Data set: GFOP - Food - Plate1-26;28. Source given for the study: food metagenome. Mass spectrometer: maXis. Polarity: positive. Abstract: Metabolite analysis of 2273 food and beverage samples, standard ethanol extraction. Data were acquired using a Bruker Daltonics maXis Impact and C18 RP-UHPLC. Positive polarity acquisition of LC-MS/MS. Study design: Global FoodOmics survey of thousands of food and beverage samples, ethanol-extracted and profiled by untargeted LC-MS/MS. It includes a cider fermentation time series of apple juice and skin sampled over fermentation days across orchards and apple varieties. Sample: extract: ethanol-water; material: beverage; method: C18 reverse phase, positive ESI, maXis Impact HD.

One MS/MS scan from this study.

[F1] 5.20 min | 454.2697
86.0979  20; 120.0808  100; 121.0836  7; 123.0479  7; 130.0688  6
159.0920  9 = C10H11N2+; 194.1156  43 = C6H16N3O4+; 195.1221  10; 196.1330  7 = C11H18NO2+; 216.1031  6 = C13H14NO2+
233.1657  22 = C14H21N2O+; 234.1715  12 = C11H24NO4+; 255.0766  6 = C14H11N2O3+; 257.1932  9; 275.1766  6 = C16H23N2O2+
285.1865  20 = C19H25O2+; 291.0748  7; 299.0983  10; 309.0874  40; 313.1772  8
327.0974  11; 440.1783  12
Assignment: Ion formula probably C26H36N3O4+.
Ranked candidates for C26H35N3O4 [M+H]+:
CCOC(=O)C(Cc1ccccc1)NC(=O)C(NC(=O)C(N)Cc1ccccc1)C(C)CC (in silico), p=0.09
CCC(C)C(NC(=O)C(N)Cc1ccccc1)C(=O)NC(CCc1ccccc1)C(=O)CO, p=0.04
none of these, p=0.87
